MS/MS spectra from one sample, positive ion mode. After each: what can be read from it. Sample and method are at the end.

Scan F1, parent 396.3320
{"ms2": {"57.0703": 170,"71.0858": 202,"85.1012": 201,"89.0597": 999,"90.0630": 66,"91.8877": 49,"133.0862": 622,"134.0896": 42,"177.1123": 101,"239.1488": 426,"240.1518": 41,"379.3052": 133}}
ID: Tentatively 2-[2-[2-[2-(2-decoxyethoxy)ethoxy]ethoxy]ethoxy]ethanol, CCCCCCCCCCOCCOCCOCCOCCOCCO or a related isomer (C20H42O6, [M+NH4]+). Confidence 0.51. tR 6.4 min.
Peak formulas, by exact mass: 57.0703 = C4H9+ | 71.0858 = C5H11+ | 85.1012 = C6H13+ | 89.0597 = C4H9O2+ | 133.0862 = C6H13O3+ | 177.1123 = C8H17O4+ | 239.1488 = C10H23O6+ | 379.3052 = C20H43O6+ (loss of NH3)
Structure candidates for C20H42O6 [M+NH4]+, most likely first: 2-[2-[2-[2-(2-decoxyethoxy)ethoxy]ethoxy]ethoxy]ethanol, CCCCCCCCCCOCCOCCOCCOCCOCCO (0.51) | CCCCC(C)CCCCOCCOCCOCCOCCOCCO (0.06) | CCCCCCC(C)CCOCCOCCOCCOCCOCCO (0.05) | CC(C)CCCCCCCOCCOCCOCCOCCOCCO (0.04) | CCCCCC(C)CCCOCCOCCOCCOCCOCCO (0.04) | other (0.30)

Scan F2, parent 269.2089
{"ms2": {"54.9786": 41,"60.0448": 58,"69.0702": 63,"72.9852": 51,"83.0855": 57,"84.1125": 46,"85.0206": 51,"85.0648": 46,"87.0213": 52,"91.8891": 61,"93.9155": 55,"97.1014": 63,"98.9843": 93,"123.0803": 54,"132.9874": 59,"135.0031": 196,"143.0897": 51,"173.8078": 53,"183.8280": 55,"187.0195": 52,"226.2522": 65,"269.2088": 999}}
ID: Composition C14H30NaO3+; not identified further. Another ion of the same compound would help confirm this. tR 6.4 min.

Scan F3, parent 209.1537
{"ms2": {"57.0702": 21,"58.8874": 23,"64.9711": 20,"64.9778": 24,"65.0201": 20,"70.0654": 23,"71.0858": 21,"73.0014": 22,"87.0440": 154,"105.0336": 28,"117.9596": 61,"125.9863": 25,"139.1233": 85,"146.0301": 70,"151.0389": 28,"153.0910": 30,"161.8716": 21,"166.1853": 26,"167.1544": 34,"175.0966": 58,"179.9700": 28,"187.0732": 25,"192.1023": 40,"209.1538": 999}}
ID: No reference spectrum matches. No formula scored well. Precursor loses C4H8 to 153.0910. Small ions: 167.1544 C10H19N2+, 139.1233 C8H15N2+, 87.0440 C4H7O2+, 71.0858 C5H11+, 57.0702 C4H9+. tR 6.4 min.

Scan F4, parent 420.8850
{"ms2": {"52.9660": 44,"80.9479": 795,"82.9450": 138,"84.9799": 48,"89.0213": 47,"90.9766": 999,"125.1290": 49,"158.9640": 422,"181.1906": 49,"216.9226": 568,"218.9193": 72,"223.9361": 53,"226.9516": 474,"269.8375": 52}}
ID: Likely inorganic or metal-containing ion. Confidence 0.80. tR 6.4 min.

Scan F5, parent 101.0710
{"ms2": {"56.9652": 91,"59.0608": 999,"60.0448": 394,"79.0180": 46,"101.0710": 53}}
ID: Best ion formula, uncertain: C4H9N2O+. Confidence 0.88. tR 6.4 min.
Peak formulas, by exact mass: 59.0608 = C2H7N2+ (loss of C2H2O) | 60.0448 = C2H6NO+ (loss of C2H3N) | 101.0710 = precursor

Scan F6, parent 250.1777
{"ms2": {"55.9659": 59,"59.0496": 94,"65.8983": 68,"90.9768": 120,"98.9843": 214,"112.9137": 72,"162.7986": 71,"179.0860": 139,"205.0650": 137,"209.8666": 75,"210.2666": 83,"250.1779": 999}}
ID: Best ion formula, uncertain: C13H25NNaO2+. A better scan would help confirm this. tR 6.4 min.

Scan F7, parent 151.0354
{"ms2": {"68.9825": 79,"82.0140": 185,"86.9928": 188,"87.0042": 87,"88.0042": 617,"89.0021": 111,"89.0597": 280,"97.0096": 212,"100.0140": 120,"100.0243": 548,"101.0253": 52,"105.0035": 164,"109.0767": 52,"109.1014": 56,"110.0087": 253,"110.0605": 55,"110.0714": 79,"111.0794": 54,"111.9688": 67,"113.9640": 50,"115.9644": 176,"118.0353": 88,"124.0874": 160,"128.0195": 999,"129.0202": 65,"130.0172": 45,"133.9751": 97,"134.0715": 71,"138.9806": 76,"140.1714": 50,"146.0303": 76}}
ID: Likely magnesium adduct ion: MgC5H7N2O2+. A better scan would help confirm this. Confidence 0.77. tR 6.4 min.

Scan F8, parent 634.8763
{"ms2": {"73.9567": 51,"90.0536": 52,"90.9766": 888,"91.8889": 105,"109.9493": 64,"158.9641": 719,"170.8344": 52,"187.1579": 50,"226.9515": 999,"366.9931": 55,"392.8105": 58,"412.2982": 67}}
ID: Likely inorganic or metal-containing ion. Confidence 0.80. tR 6.4 min.

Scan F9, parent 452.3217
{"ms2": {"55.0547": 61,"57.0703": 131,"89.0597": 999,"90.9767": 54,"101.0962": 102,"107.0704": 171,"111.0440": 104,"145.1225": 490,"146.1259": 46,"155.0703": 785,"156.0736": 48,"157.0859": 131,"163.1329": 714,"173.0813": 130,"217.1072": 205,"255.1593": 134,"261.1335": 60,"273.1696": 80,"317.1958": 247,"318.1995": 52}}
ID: [M+NH4]+ of C22H42O8, probably Bis[2-(2-butoxyethoxy)ethyl] hexandioate, CCCCOCCOCCOC(=O)CCCCC(=O)OCCOCCOCCCC. Confidence 0.70. tR 6.4 min.
Peak formulas, by exact mass: 55.0547 = C4H7+ | 57.0703 = C4H9+ | 89.0597 = C4H9O2+ | 101.0962 = C6H13O+ | 107.0704 = C4H11O3+ | 111.0440 = C6H7O2+ | 145.1225 = C8H17O2+ | 155.0703 = C8H11O3+ | 157.0859 = C8H13O3+ | 163.1329 = C8H19O3+ | 173.0813 = C8H13O4+ | 217.1072 = C10H17O5+
Structure candidates for C22H42O8 [M+NH4]+, most likely first: Bis[2-(2-butoxyethoxy)ethyl] hexandioate, CCCCOCCOCCOC(=O)CCCCC(=O)OCCOCCOCCCC (0.70) | bis[2-(2-butoxyethoxy)ethyl] 2-propylpropanedioate, CCCCOCCOCCOC(=O)C(CCC)C(=O)OCCOCCOCCCC (0.03) | other (0.27)

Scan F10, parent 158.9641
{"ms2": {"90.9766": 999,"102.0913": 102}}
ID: Likely inorganic or metal-containing ion. Confidence 0.80. tR 6.5 min.

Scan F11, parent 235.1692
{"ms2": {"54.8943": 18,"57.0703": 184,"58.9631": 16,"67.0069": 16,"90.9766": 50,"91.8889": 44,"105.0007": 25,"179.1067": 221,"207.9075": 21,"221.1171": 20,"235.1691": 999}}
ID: [M+H]+ of C15H22O2, probably 3,5-Ditert-butyl-4-hydroxybenzaldehyde, CC(C)(C)c1cc(C=O)cc(C(C)(C)C)c1O. Confidence 0.81. tR 6.5 min.
Peak formulas, by exact mass: 57.0703 = C4H9+ | 179.1067 = C11H15O2+ (loss of C4H8) | 235.1691 = precursor
Structure candidates for C15H22O2 [M+H]+, most likely first: 3,5-Ditert-butyl-4-hydroxybenzaldehyde, CC(C)(C)c1cc(C=O)cc(C(C)(C)C)c1O (0.81) | 3,5-Di-tert-butylsalicylaldehyde, CC(C)(C)c1cc(C=O)c(O)c(C(C)(C)C)c1 (0.08) | other (0.11)

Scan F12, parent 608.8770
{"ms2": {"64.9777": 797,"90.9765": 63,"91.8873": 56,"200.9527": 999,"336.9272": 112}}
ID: Likely inorganic or metal-containing ion. Confidence 0.80. tR 6.5 min.

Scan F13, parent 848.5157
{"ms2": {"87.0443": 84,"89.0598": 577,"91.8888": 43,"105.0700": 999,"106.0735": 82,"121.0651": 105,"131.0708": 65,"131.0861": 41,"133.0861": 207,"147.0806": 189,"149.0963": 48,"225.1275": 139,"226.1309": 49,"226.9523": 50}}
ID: Likely formula C46H70O13 ([M+NH4]+, ion C46H74NO13+). Confidence 0.71. tR 6.5 min.
Peak formulas, by exact mass: 87.0443 = C4H7O2+ | 105.0700 = C8H9+ | 121.0651 = C8H9O+ | 131.0708 = C6H11O3+ | 131.0861 = C10H11+ | 147.0806 = C10H11O+ | 149.0963 = C10H13O+ | 225.1275 = C16H17O+
Structure candidates for C46H70O13 [M+NH4]+, most likely first: CC(OCCOCCOCCOCCOCCOCCOCCOCCOCCOCCOCCOCCOc1ccc(C(C)c2ccccc2)cc1)c1ccccc1 (in silico) (0.11) | other (0.89)

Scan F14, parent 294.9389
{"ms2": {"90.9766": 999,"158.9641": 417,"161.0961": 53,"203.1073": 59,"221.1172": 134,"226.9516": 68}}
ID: Likely inorganic or metal-containing ion. Confidence 0.80. tR 6.5 min.

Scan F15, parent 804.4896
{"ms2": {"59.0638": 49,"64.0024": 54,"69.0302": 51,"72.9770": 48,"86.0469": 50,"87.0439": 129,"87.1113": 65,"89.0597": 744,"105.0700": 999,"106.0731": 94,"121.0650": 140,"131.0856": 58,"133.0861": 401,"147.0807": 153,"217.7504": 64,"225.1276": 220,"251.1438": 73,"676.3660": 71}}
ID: Likely formula C44H66O12 ([M+NH4]+, ion C44H70NO12+). Confidence 0.71. tR 6.6 min.
Peak formulas, by exact mass: 87.0439 = C4H7O2+ | 105.0700 = C8H9+ | 121.0650 = C8H9O+ | 131.0856 = C10H11+ | 147.0807 = C10H11O+ | 225.1276 = C16H17O+ | 251.1438 = C18H19O+

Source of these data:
Instrument: Q Exactive
Study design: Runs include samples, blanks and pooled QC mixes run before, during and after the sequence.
Title: Laboratory UC Berkeley Metabolomics
